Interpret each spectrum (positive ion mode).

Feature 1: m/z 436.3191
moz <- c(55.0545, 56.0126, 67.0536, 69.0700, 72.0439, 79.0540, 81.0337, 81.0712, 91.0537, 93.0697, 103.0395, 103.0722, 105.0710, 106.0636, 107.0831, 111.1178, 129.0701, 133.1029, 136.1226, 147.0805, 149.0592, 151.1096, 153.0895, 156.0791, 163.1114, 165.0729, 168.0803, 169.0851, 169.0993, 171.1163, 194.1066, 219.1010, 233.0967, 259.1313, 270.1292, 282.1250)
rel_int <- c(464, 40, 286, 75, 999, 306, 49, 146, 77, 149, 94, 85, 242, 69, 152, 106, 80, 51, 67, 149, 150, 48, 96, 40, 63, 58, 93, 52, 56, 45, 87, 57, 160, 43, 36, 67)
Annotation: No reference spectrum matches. No formula scored well. Fragments with one fitting formula: 163.1114 C11H15O+, 129.0701 C10H9+, 103.0395 C4H7O3+, 93.0697 C7H9+, 91.0537 C7H7+, 79.0540 C6H7+, 72.0439 C3H6NO+, 69.0700 C5H9+, 67.0536 C5H7+, 55.0545 C4H7+. Retention 8.4 min.

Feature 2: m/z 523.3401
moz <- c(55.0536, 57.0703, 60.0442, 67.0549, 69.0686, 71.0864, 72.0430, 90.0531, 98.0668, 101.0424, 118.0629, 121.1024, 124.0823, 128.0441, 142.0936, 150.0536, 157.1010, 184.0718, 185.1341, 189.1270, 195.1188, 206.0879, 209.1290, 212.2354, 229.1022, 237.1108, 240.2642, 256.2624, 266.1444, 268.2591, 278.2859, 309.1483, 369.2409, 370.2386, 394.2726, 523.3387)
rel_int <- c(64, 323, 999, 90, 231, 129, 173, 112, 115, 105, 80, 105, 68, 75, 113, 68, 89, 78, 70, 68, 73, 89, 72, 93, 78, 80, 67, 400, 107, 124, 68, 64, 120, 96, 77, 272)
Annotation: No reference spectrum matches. No formula scored well. Fragments with one fitting formula: 157.1010 C12H13+, 67.0549 C5H7+, 60.0442 C2H6NO+, 57.0703 C4H9+, 55.0536 C4H7+. Retention 8.4 min.

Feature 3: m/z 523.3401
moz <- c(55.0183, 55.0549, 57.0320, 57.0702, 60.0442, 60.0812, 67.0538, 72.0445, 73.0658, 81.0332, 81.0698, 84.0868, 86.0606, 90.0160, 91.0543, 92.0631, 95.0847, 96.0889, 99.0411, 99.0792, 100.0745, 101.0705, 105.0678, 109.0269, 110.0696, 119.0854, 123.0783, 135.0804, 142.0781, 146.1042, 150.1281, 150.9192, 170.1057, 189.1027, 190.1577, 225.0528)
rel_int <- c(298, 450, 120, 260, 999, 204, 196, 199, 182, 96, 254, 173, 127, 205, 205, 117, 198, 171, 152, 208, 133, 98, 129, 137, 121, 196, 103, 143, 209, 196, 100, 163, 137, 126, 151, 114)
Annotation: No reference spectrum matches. No formula scored well. Fragments with one fitting formula: 150.1281 C10H16N+, 135.0804 C9H11O+, 119.0854 C9H11+, 101.0705 C4H9N2O+, 95.0847 C7H11+, 91.0543 C7H7+, 86.0606 C4H8NO+, 81.0698 C6H9+, 72.0445 C3H6NO+, 67.0538 C5H7+, 60.0812 C3H10N+, 60.0442 C2H6NO+, 57.0702 C4H9+, 55.0549 C4H7+, 55.0183 C3H3O+. Retention 8.4 min.

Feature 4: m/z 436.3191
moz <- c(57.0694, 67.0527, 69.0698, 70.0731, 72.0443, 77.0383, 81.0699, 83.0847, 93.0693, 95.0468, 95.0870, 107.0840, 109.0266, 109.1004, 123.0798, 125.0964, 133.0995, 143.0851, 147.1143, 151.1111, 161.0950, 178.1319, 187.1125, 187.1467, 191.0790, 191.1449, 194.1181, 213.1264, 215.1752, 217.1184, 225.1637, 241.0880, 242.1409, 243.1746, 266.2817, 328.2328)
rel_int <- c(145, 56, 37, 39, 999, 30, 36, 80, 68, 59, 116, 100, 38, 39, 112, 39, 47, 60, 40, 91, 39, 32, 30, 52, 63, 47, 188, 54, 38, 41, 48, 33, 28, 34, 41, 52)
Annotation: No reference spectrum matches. Formula candidates: C29H42NO2+, score 0.15. Fragments with one fitting formula: 143.0851 C11H11+, 93.0693 C7H9+, 83.0847 C6H11+, 72.0443 C3H6NO+, 57.0694 C4H9+. Retention 8.4 min.

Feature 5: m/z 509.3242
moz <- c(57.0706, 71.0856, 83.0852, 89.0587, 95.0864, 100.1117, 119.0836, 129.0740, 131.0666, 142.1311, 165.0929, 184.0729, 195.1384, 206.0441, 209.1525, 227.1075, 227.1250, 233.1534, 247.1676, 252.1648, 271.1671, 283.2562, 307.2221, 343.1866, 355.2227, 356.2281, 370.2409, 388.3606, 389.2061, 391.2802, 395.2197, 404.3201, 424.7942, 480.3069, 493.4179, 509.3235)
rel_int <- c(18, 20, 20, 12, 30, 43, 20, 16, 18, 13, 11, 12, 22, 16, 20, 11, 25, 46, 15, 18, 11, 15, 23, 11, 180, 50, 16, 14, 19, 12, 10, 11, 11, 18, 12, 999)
ion <- c("C4H9+", "C5H11+", "C6H11+", NA, NA, NA, NA, NA, NA, NA, NA, NA, "C12H19O2+", NA, "C13H21O2+", NA, "C10H20NaO4+", "C15H21O2+", "C16H23O2+", NA, NA, NA, "C17H32NaO3+", "C19H28NaO4+ (loss of C11H18O)", "C21H32NaO3+ (loss of C9H14O2)", NA, NA, NA, NA, "C22H40NaO4+ (loss of C8H6O)", "C23H32NaO4+ (loss of C7H14O)", NA, NA, NA, NA, "C30H46NaO5+ precursor")
Annotation: Ion formula probably C30H46NaO5+. Estimated probability 0.58. Retention 8.4 min.

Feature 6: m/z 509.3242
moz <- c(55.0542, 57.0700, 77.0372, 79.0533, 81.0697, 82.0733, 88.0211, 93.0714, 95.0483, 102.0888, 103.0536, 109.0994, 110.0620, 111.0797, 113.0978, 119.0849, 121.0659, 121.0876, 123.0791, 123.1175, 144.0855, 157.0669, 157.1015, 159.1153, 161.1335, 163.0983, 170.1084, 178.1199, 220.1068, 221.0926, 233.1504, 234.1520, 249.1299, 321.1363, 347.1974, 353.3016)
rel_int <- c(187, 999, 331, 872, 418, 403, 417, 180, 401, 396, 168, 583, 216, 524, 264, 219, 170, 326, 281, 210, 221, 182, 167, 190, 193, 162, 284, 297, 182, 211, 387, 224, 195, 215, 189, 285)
ion <- c("C4H7+", "C4H9+", NA, "C6H7+", "C6H9+", NA, NA, NA, "C6H7O+", NA, "C8H7+", NA, NA, "C7H11O+", NA, "C9H11+", NA, NA, "C8H11O+", "C9H15+", NA, NA, "C12H13+", NA, NA, NA, "C13H14+•", NA, NA, "C14H14NaO+", "C13H22NaO2+", NA, NA, NA, "C22H28NaO2+ (loss of C8H18O3)", NA)
Annotation: Ion formula probably C30H46NaO5+. Estimated probability 0.58. Retention 8.4 min.

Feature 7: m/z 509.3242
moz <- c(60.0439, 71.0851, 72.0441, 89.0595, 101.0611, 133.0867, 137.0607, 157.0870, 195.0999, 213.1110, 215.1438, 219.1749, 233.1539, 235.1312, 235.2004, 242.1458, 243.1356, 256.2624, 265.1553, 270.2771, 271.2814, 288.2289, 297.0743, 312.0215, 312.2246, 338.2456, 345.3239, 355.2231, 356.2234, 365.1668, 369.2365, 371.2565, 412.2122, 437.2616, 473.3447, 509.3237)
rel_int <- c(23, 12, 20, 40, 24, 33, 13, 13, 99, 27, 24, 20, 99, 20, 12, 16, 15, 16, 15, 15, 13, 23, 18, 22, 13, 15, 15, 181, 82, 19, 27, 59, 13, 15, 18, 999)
ion <- c(NA, "C5H11+", NA, NA, NA, NA, NA, NA, NA, "C11H17O4+", NA, "C15H23O+", "C15H21O2+", "C14H19O3+", NA, NA, "C14H20NaO2+", NA, "C17H22NaO+", NA, NA, NA, NA, NA, NA, NA, NA, "C21H32NaO3+ (loss of C9H14O2)", NA, NA, NA, NA, NA, NA, NA, "C30H46NaO5+ precursor")
Annotation: Ion formula probably C30H46NaO5+. This scan alone may not settle the call. Estimated probability 0.63. Retention 8.4 min.

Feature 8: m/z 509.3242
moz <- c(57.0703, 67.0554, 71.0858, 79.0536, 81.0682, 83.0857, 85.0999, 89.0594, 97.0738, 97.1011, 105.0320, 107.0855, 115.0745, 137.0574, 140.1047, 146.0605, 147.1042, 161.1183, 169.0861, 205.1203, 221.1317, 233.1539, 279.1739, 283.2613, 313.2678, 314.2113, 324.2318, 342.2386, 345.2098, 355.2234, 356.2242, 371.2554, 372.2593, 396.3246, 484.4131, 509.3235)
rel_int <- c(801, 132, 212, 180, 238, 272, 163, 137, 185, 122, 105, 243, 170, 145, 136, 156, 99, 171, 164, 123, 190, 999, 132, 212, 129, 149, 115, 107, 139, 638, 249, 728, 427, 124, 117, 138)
ion <- c("C4H9+", NA, "C5H11+", "C6H7+", NA, "C6H11+", NA, NA, NA, "C7H13+", NA, "C8H11+", "C6H11O2+", "C6H10NaO2+", NA, NA, NA, NA, "C9H13O3+", "C11H18NaO2+", "C17H17+", "C15H21O2+", "C20H23O+", "C18H35O2+", NA, NA, NA, NA, NA, "C21H32NaO3+ (loss of C9H14O2)", NA, NA, NA, NA, NA, "C30H46NaO5+ precursor")
Annotation: Ion formula probably C30H46NaO5+. This scan alone may not settle the call. Estimated probability 0.59. Retention 8.4 min.

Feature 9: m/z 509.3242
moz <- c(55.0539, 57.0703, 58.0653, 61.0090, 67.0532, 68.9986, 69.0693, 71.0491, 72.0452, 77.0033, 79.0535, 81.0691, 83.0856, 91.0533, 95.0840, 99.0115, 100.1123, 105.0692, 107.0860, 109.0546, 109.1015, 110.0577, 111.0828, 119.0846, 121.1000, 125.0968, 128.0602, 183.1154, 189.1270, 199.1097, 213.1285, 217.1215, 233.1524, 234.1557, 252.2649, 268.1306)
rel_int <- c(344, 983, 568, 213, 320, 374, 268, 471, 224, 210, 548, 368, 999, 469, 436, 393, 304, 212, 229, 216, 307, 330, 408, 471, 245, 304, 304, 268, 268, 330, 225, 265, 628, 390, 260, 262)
ion <- c("C4H7+", "C4H9+", NA, NA, "C5H7+", NA, "C5H9+", "C4H7O+", NA, NA, "C6H7+", "C6H9+", "C6H11+", "C7H7+", NA, NA, NA, "C8H9+", "C8H11+", NA, "C8H13+", NA, NA, "C9H11+", "C9H13+", NA, NA, "C14H15+", "C13H17O+", "C12H16NaO+", NA, "C14H17O2+", "C15H21O2+", NA, NA, "C14H20O5+•")
Annotation: Ion formula probably C30H46NaO5+. Estimated probability 0.60. Retention 8.4 min.

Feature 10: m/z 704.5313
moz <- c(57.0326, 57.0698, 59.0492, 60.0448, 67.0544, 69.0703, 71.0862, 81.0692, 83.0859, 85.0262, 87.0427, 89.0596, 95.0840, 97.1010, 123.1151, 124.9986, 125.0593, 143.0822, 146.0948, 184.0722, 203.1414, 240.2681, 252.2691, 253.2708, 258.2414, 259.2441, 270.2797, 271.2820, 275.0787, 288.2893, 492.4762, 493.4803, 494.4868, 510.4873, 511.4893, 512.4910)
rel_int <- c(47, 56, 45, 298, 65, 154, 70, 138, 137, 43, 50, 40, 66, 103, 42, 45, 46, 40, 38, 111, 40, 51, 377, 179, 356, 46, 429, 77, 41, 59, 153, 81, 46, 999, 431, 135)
ion <- c("C3H5O+", "C4H9+", "C3H7O+", "C2H6NO+", "C5H7+", "C5H9+", "C5H11+", "C6H9+", "C6H11+", NA, NA, NA, NA, "C7H13+", NA, NA, "C7H9O2+", NA, NA, "C9H12O4+•", NA, "C16H34N+", "C17H34N+", NA, "C15H32NO2+", NA, "C17H36NO+", NA, NA, "C17H38NO2+", "C32H62NO2+", NA, NA, "C32H64NO3+ (loss of C6H10O7)", NA, NA)
Annotation: Tentatively Alpha-Galactouronosylceramide II, CCCCCCCCCCCCCCCC(O)C(COC1OC(C(=O)O)C(O)C(O)C1O)NC(=O)C(O)CCCCCCCCCCCC or a related isomer (C38H73NO10, [M+H]+). Estimated probability 0.52. Retention 8.4 min.
Chance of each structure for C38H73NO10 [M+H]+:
- Alpha-Galactouronosylceramide II, CCCCCCCCCCCCCCCC(O)C(COC1OC(C(=O)O)C(O)C(O)C1O)NC(=O)C(O)CCCCCCCCCCCC, p=31%
- none of these, p=69%

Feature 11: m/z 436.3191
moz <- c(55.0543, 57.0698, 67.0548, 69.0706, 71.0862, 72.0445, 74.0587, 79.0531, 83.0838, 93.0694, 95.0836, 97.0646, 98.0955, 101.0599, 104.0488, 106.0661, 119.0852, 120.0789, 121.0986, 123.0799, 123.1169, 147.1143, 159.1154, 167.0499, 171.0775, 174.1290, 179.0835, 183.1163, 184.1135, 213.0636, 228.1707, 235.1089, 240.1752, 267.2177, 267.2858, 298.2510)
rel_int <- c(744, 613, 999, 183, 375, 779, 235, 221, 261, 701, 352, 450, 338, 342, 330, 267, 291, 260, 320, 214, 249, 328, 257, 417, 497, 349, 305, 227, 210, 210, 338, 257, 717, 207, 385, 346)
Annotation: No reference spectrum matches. Formula candidates: C22H47NO5P+, score 0.15. Fragments with one fitting formula: 123.1169 C9H15+, 119.0852 C9H11+, 104.0488 C7H6N+, 101.0599 C5H9O2+, 98.0955 C6H12N+, 97.0646 C6H9O+, 93.0694 C7H9+, 72.0445 C3H6NO+, 71.0862 C5H11+, 69.0706 C5H9+, 67.0548 C5H7+, 57.0698 C4H9+, 55.0543 C4H7+. Retention 8.5 min.

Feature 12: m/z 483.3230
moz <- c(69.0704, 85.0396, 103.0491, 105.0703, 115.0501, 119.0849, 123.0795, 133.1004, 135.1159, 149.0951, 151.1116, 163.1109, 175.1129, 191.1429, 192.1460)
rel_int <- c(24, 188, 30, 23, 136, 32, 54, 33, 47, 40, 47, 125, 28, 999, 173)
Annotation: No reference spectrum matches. Formula candidates: C29H43N2O4+, score 0.24. Fragments with one fitting formula: 115.0501 C4H7N2O2+, 85.0396 C3H5N2O+. Retention 8.5 min.

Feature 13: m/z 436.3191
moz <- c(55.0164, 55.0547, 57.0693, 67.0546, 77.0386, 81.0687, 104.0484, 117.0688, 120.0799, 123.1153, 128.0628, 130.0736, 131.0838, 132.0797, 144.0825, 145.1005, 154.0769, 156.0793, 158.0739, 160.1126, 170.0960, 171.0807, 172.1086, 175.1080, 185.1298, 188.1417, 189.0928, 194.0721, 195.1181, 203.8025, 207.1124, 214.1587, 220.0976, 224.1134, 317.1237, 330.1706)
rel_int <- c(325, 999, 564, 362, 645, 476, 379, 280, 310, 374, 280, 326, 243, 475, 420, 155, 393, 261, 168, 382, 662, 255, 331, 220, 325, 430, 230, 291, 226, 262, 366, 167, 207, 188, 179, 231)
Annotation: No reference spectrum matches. No formula scored well. Fragments with one fitting formula: 170.0960 C12H12N+, 145.1005 C11H13+, 132.0797 C9H10N+, 120.0799 C8H10N+, 117.0688 C9H9+, 104.0484 C7H6N+, 81.0687 C6H9+, 77.0386 C6H5+, 67.0546 C5H7+, 57.0693 C4H9+, 55.0547 C4H7+. Retention 8.5 min.

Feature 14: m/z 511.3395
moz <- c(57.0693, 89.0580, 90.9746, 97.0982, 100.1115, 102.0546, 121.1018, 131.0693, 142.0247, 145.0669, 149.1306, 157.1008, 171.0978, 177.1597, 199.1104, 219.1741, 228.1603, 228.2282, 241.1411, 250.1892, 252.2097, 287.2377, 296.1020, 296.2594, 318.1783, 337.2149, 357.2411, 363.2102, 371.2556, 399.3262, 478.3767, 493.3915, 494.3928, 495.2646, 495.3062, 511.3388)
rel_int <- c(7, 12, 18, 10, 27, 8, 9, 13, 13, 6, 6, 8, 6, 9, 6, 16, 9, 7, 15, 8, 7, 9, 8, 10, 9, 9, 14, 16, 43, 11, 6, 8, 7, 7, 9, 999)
ion <- c("C4H9+", NA, NA, NA, NA, NA, "C9H13+", "C6H11O3+", "C6H6O4+•", NA, NA, "C12H13+", "C7H16NaO3+", NA, "C14H15O+", "C15H23O+", NA, NA, "C11H22NaO4+", NA, NA, "C20H31O+", NA, NA, "C17H27NaO4+•", NA, NA, NA, NA, "C27H43O2+ (loss of C3H5NaO3)", NA, NA, NA, NA, "C29H44NaO5+ (loss of CH4)", "C30H48NaO5+ precursor")
Annotation: Ion formula probably C30H48NaO5+. This scan alone may not settle the call. Estimated probability 0.75. Retention 8.5 min.

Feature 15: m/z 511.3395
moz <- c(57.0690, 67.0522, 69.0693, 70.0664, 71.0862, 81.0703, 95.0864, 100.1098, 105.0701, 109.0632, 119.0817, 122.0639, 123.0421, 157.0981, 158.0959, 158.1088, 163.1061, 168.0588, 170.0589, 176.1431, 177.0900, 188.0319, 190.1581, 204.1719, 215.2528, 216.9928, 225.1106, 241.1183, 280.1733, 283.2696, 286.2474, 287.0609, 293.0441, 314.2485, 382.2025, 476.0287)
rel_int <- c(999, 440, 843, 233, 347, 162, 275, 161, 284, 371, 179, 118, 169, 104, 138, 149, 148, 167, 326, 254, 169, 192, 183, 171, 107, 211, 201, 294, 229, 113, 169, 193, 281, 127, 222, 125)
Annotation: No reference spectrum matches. No formula scored well. Fragments with one fitting formula: 158.0959 C11H12N+, 105.0701 C8H9+, 81.0703 C6H9+, 71.0862 C5H11+, 69.0693 C5H9+, 57.0690 C4H9+. Retention 8.5 min.

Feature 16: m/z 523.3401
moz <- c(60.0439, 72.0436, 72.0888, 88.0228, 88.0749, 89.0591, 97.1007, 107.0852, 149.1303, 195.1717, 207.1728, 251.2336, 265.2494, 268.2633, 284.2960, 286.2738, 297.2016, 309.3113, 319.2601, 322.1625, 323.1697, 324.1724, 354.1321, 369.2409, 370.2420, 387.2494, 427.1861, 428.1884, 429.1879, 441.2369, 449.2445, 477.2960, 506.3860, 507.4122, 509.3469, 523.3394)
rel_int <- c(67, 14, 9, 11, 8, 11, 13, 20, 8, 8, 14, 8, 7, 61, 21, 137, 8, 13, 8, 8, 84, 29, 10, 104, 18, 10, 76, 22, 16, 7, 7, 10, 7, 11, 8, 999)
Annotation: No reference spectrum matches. No formula scored well. Fragments with one fitting formula: 107.0852 C8H11+, 97.1007 C7H13+, 89.0591 C4H9O2+, 88.0749 C4H10NO+, 72.0436 C3H6NO+, 60.0439 C2H6NO+. Retention 8.5 min.

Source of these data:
Organism: Tunicata
MS platform: 6545 Q-TOF LC/MS
Preparation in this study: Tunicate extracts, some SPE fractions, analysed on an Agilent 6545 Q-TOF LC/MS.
Material: tunicate
Method: Agilent 6545 Q-TOF LC/MS
Project: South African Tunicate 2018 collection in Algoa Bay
